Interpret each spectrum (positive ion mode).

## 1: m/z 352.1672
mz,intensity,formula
86.0954,11,C5H12N+
116.0733,6,
120.0818,100,C8H10N+
126.0537,8,C6H8NO2+
129.1021,6,C6H13N2O+
130.0911,6,
132.1008,9,C6H14NO2+
136.0727,6,C3H10N3O3+
157.1026,5,C12H13+
166.1170,5,
185.1299,7,
188.0724,25,C11H10NO2+
191.1161,15,
201.1243,6,
203.1198,10,C12H15N2O+
203.1397,16,
205.0972,9,C11H13N2O2+
211.1478,11,C16H19+
219.1155,65,
229.0431,6,
239.1432,8,C17H19O+
305.1953,5,
329.0665,7,
350.1034,5,
350.1606,7,
350.2059,34,
350.2721,6,
352.1645,10,C20H22N3O3+ (precursor)
ID: Likely H-phe-trp-oh, NC(Cc1ccccc1)C(=O)NC(Cc1c[nH]c2ccccc12)C(=O)O or a close isomer (C20H21N3O3, [M+H]+). It comes off at 183 s.
Ranked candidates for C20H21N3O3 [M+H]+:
H-phe-trp-oh, NC(Cc1ccccc1)C(=O)NC(Cc1c[nH]c2ccccc12)C(=O)O: 74%
other: 26%

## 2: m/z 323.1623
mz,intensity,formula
86.0953,25,C5H12N+
110.0693,21,
123.0776,14,C3H11N2O3+
124.0780,57,
136.0779,40,C8H10NO+
147.0496,18,
151.1129,17,C10H15O+
159.0970,23,
160.0884,21,
164.0716,100,C9H10NO2+
166.0608,15,
182.0826,61,C9H12NO3+
183.0584,15,
183.0838,25,
189.0813,15,
194.0599,14,C13H8NO+
195.1407,17,C12H19O2+
201.0998,15,
220.0887,16,
226.1250,14,C15H16NO+
239.0749,17,
251.1674,23,C15H23O3+
268.1164,16,C13H18NO5+
287.1908,17,
302.1477,14,
318.8142,15,
321.1157,24,
321.1415,25,
ID: Tentative composition C16H23N2O5+. This scan alone may not settle the call. It comes off at 173 s.

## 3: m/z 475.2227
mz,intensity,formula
86.0961,25,C5H12N+
116.0709,7,C5H10NO2+
118.0841,7,
120.0809,12,C8H10N+
129.0673,5,C5H9N2O2+
132.1027,5,C6H14NO2+
136.0788,8,C5H14NOS+
160.1326,8,C8H18NO2+
187.1097,6,C8H15N2O3+
213.1633,9,C16H21+
215.1413,9,
227.0998,5,C5H15N4O6+
227.1776,6,
229.1225,6,C15H17O2+
229.1573,100,
230.1626,16,
235.1089,7,C12H15N2O3+
242.1559,6,
243.1319,5,
247.0762,7,
247.1163,7,
263.1409,8,
422.2667,6,
472.2518,6,
473.2267,13,
473.2972,13,
473.7170,8,
475.2246,24,C20H35N4O7S+ (precursor)
ID: Likely formula C20H34N4O7S ([M+H]+, ion C20H35N4O7S+). This scan alone may not settle the call. It comes off at 176 s.

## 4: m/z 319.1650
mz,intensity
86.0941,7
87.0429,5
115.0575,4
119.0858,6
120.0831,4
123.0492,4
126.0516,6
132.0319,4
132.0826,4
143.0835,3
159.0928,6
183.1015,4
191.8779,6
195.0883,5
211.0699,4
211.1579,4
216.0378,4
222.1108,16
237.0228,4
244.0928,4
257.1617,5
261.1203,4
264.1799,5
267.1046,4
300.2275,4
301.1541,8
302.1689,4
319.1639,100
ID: Tentative composition C17H23N2O4+. This scan alone may not settle the call. It comes off at 187 s.

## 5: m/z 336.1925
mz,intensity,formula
86.0959,31,C5H12N+
119.0877,11,C9H11+
120.0814,100,C8H10N+
130.0875,11,C6H12NO2+
133.0337,29,
136.0617,22,C4H10NO4+
143.1176,29,C7H15N2O+
144.1266,17,
159.0922,18,C10H11N2+
166.0882,27,C9H12NO2+
171.1123,17,C8H15N2O2+
177.1028,12,C10H13N2O+
189.1279,28,C13H17O+
192.1401,11,C12H18NO+
204.1253,12,C9H18NO4+
205.1041,10,C16H13+
208.0608,28,C10H10NO4+
222.1488,18,C13H20NO2+
223.1528,9,
224.0983,9,
240.1549,54,
241.1596,13,
288.1577,18,
319.1117,11,
320.1083,11,
321.1832,10,
334.1734,75,
336.1929,32,C17H26N3O4+ (precursor)
ID: Tentatively Gly-Leu-Phe, CC(C)CC(NC(=O)CN)C(=O)NC(Cc1ccccc1)C(=O)O or a related isomer (C17H25N3O4, [M+H]+). This scan alone may not settle the call. It comes off at 177 s.

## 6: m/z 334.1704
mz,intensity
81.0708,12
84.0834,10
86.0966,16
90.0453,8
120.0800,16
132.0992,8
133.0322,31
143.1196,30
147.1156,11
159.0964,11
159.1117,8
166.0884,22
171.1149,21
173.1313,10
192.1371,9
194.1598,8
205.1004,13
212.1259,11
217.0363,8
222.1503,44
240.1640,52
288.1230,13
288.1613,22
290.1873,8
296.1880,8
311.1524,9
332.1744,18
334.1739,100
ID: Neutral losses: CH2O2 to 288.1613. Low-mass fragments fit 86.0966 C5H12N+, 81.0708 C6H9+. Possible markers: 86.0966 (leucine or isoleucine immonium). It comes off at 176 s.

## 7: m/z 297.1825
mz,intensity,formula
80.0519,7,
86.0955,13,C5H12N+
110.1094,9,
115.0775,7,C6H11O2+
116.0721,16,C5H10NO2+
120.0828,9,C8H10N+
129.0650,7,C5H9N2O2+
129.1394,7,C7H17N2+
130.0656,8,C9H8N+
154.1239,40,C9H16NO+
157.0687,8,
166.0854,8,C9H12NO2+
177.1234,7,C7H17N2O3+
182.0853,7,
182.1194,100,C10H16NO2+
183.1247,32,
191.0677,9,
195.0665,9,C10H11O4+
213.1226,7,C10H17N2O3+
234.1678,8,
234.9856,10,
259.1666,8,C12H23N2O4+
273.1175,8,
278.1123,8,
280.1766,7,
281.1415,9,
295.1665,9,
297.1823,22,C15H25N2O4+ (precursor)
ID: Likely formula C15H24N2O4 ([M+H]+, ion C15H25N2O4+). This scan alone may not settle the call. It comes off at 188 s.

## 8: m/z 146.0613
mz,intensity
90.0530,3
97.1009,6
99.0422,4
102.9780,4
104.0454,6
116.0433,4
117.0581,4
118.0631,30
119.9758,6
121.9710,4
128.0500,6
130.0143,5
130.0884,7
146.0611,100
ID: The ion is C9H8NO+. It comes off at 185 s.

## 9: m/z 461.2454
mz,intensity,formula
86.0960,14,C5H12N+
120.0828,9,
136.0750,8,C8H10NO+
157.0976,15,C7H13N2O2+
173.1279,6,C8H17N2O2+
201.1233,7,C9H17N2O3+
203.0793,6,C6H11N4O4+
205.1002,15,
207.0952,6,C11H15N2S+
215.1411,9,C10H19N2O3+
229.1246,7,
229.1574,100,
230.1591,19,
231.1703,14,C11H23N2O3+
233.0950,8,
243.1352,8,C11H19N2O4+
245.1871,12,C12H25N2O3+
263.1393,8,C14H19N2O3+
328.1899,22,
334.1810,7,
342.2082,6,
458.2560,11,
458.7764,7,
459.1613,6,
459.2255,15,
459.2479,23,
459.2783,24,
461.2421,43,C20H37N4O6S+ (precursor)
ID: Likely formula C20H36N4O6S ([M+H]+, ion C20H37N4O6S+). Likely class: Carboxylic acids and derivatives. This scan alone may not settle the call. It comes off at 188 s.
Ranked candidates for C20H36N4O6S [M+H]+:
CCC(C)C(NC(=O)C1CCCN1C(=O)C(CCSC)NC(=O)C(N)C(C)O)C(=O)O (in silico): 11%
CSCCC(NC(=O)C(N)C(C)O)C(=O)N1CCCC1C(=O)NC(CC(C)C)C(=O)O (in silico): 5%
other: 84%

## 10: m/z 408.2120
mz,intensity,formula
86.0969,100,C5H12N+
110.0699,19,C5H8N3+
119.0488,18,C8H7O+
120.0687,21,
120.0831,41,
129.1034,18,C6H13N2O+
132.1013,28,C6H14NO2+
136.0756,29,C8H10NO+
140.1103,17,
171.1526,20,
185.1671,22,C10H21N2O+
213.1220,89,C10H17N2O3+
215.0411,17,
231.1148,28,
243.1316,35,
248.1225,21,C9H18N3O5+
251.1383,19,C13H19N2O3+
276.1701,17,C15H22N3O2+
277.1196,18,C14H17N2O4+
293.1246,18,
293.1528,23,
298.2119,33,
339.2361,18,
376.6932,17,
391.1822,18,
406.1887,20,
406.6830,19,
408.2104,39,C20H30N3O6+ (precursor)
ID: Tentative composition C20H30N3O6+. This scan alone may not settle the call. It comes off at 178 s.

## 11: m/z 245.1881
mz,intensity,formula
86.0959,100,C5H12N+
87.0988,11,
107.0499,4,
112.1168,5,
123.1238,4,
131.0445,3,
141.0845,4,
147.1189,5,C11H15+
174.0886,7,
189.1328,6,
190.0987,4,
193.1211,5,
198.1350,5,
199.1126,4,
200.0787,5,
200.1427,5,
200.1873,4,
202.0727,4,
210.1023,11,
212.1254,5,
212.7622,5,
214.0748,6,
228.2045,4,
229.1058,4,
239.7419,8,
240.7615,6,
243.1389,6,
245.1881,67,C12H25N2O3+ (precursor)
ID: Tentatively Leucylleucine, CC(C)CC(N)C(=O)NC(CC(C)C)C(=O)O or a related isomer (C12H24N2O3, [M+H]+). It comes off at 188 s.
Ranked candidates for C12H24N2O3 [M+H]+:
Leucylleucine, CC(C)CC(N)C(=O)NC(CC(C)C)C(=O)O: 7%
H-Leu-Ile-OH, CCC(C)C(NC(=O)C(N)CC(C)C)C(=O)O: 4%
other: 89%

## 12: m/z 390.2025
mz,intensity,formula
86.0948,29,C5H12N+
120.0815,32,C8H10N+
129.0996,15,
130.0669,9,C9H8N+
130.0844,7,
136.0763,7,C8H10NO+
147.1123,14,C6H15N2O2+
159.1103,8,
166.0881,9,C9H12NO2+
170.0938,7,
180.0645,8,
183.1158,7,
187.1069,9,
213.1633,13,
219.1155,8,
235.1097,16,
244.1628,10,C9H23N3NaO3+
247.0939,8,C12H16NaO4+
247.1438,18,
260.2059,9,
291.1686,24,
292.1754,7,
293.1475,21,
313.1564,16,
371.1281,10,
388.1936,9,
388.2530,9,
390.2037,100,C18H29N3NaO5+ (precursor)
ID: Tentative composition C18H29N3NaO5+. Another ion of the same compound would help confirm this. It comes off at 184 s.

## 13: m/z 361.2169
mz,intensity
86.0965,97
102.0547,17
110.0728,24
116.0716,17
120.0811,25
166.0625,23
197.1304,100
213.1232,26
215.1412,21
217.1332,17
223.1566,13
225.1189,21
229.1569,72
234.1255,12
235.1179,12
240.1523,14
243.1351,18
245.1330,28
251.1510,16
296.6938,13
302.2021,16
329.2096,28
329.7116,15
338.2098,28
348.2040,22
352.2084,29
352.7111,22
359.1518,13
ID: Low-mass fragments fit 116.0716 C5H10NO2+, 102.0547 C4H8NO2+, 86.0965 C5H12N+. Possible markers: 86.0965 (leucine or isoleucine immonium). It comes off at 178 s.

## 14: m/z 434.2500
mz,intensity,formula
86.0944,84,
88.0400,28,C3H6NO2+
116.0717,47,C5H10NO2+
120.0800,39,C8H10N+
126.0551,51,C6H8NO2+
127.0875,19,C6H11N2O+
129.1020,23,C6H13N2O+
136.0785,22,
159.0896,21,
173.1317,17,C13H17+
185.1306,23,C9H17N2O2+
187.1070,15,C8H15N2O3+
213.0993,17,C7H17O7+
229.1531,19,C11H21N2O3+
231.1724,100,C11H23N2O3+
232.1506,18,
232.1813,16,C14H22N3+
275.1963,17,C13H27N2O4+
300.1835,20,C15H26NO5+
301.1387,20,C13H21N2O6+
314.1873,20,C18H24N3O2+
329.2164,21,
364.1985,18,C16H30NO8+
364.7001,17,
432.2098,40,
432.2380,26,
432.2770,25,
434.2524,72,C19H36N3O8+ (precursor)
ID: Tentative composition C19H36N3O8+. This scan alone may not settle the call. It comes off at 187 s.

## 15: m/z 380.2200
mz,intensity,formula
86.0957,34,C5H12N+
116.0711,15,C5H10NO2+
120.0811,100,C8H10N+
129.0994,13,
130.0659,15,C9H8N+
136.0748,22,C8H10NO+
141.0985,12,
157.0897,9,
159.0928,15,C10H11N2+
176.1091,28,C11H14NO+
178.2000,9,
186.0720,12,
187.1469,18,
213.1231,10,C10H17N2O3+
213.1626,26,
221.1315,39,
227.1075,12,
233.1506,53,C10H21N2O4+
235.1013,10,
239.1014,10,C11H15N2O4+
239.1322,9,
249.1230,53,C13H17N2O3+
250.1303,19,
260.1221,10,C10H18N3O5+
261.1583,10,
301.1527,26,C17H21N2O3+
362.2052,14,C19H28N3O4+
378.2605,13,
ID: Likely formula C19H29N3O5 ([M+H]+, ion C19H30N3O5+). It comes off at 184 s.
Ranked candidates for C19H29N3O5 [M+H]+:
Thr-Phe-Leu, CC(C)CC(NC(=O)C(Cc1ccccc1)NC(=O)C(N)C(C)O)C(=O)O: 10%
Phe-Thr-Leu, CC(C)CC(NC(=O)C(NC(=O)C(N)Cc1ccccc1)C(C)O)C(=O)O: 6%
CC(C)CC(NC(=O)C(CCO)NC(=O)C(N)Cc1ccccc1)C(=O)O (in silico): 4%
Leu-Phe-Thr, CC(C)CC(N)C(=O)NC(Cc1ccccc1)C(=O)NC(C(=O)O)C(C)O: 3%
other: 77%

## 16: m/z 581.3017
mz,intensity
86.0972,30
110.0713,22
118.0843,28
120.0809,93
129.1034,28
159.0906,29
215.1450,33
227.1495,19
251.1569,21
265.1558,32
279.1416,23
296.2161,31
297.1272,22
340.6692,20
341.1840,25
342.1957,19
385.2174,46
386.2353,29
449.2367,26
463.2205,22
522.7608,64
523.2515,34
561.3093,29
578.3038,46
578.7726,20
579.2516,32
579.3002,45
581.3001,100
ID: Low-mass fragments fit 86.0972 C5H12N+. It comes off at 184 s.

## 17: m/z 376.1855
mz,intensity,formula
86.0963,33,C5H12N+
110.0722,8,C5H8N3+
116.0692,9,C5H10NO2+
120.0823,19,C8H10N+
123.1173,8,C9H15+
132.1021,11,C6H14NO2+
133.0998,12,C10H13+
140.1085,8,C8H14NO+
143.1242,9,
148.1034,11,
159.0835,7,
172.1165,8,
205.0990,17,C11H13N2O2+
209.0911,8,C10H13N2O3+
215.1355,8,
217.0812,10,C8H13N2O5+
227.0933,8,C11H15O5+
227.1365,12,
233.1324,8,C18H17+
233.1619,15,
263.1411,8,C14H19N2O3+
280.1414,10,
292.1567,8,C16H22NO4+
357.1615,13,
367.1896,10,
374.2560,12,
374.6564,12,
376.1867,100,C19H26N3O5+ (precursor)
ID: Tentative composition C19H26N3O5+. Another ion of the same compound would help confirm this. It comes off at 179 s.

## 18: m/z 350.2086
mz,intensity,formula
86.0952,35,C5H12N+
116.0731,14,
120.0818,100,C8H10N+
121.0876,11,
132.1026,16,C6H14NO2+
142.0712,11,
157.1355,27,C8H17N2O+
162.0572,10,C9H8NO2+
166.0838,13,C4H12N3O4+
173.0977,13,C12H13O+
183.1564,12,
185.1311,11,
191.1188,37,C11H15N2O+
194.1067,16,
201.1271,15,C14H17O+
203.1372,14,C9H19N2O3+
205.0995,25,
219.1142,70,C12H15N2O2+
220.1173,12,
243.1485,12,C15H19N2O+
249.1470,12,C15H21O3+
330.2261,19,
331.1874,12,
332.2348,13,
333.2182,11,
348.1896,18,
348.2234,22,
350.2107,43,C18H28N3O4+ (precursor)
ID: Tentatively Phe-Ala-Leu, CC(C)CC(NC(=O)C(C)NC(=O)C(N)Cc1ccccc1)C(=O)O or a related isomer (C18H27N3O4, [M+H]+). It comes off at 186 s.
Ranked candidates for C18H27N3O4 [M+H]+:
Phe-Ala-Leu, CC(C)CC(NC(=O)C(C)NC(=O)C(N)Cc1ccccc1)C(=O)O: 20%
Ala-Phe-Leu, CC(C)CC(NC(=O)C(Cc1ccccc1)NC(=O)C(C)N)C(=O)O: 15%
Phe-Ala-Ile, CCC(C)C(NC(=O)C(C)NC(=O)C(N)Cc1ccccc1)C(=O)O: 4%
other: 61%

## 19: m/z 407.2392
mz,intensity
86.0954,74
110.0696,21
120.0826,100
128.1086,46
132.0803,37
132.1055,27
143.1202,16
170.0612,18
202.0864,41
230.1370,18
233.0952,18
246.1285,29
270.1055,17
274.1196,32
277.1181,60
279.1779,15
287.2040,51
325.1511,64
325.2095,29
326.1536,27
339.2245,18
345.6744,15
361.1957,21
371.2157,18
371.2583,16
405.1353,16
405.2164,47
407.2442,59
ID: Neutral losses: HCl to 371.2583, 2 H2O to 371.2157, C2H6O to 361.1957. Low-mass fragments fit 143.1202 C7H15N2O+, 86.0954 C5H12N+. Possible markers: 86.0954 (leucine or isoleucine immonium). It comes off at 192 s.

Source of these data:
Source: Mus musculus
Instrument: maXis
Preparation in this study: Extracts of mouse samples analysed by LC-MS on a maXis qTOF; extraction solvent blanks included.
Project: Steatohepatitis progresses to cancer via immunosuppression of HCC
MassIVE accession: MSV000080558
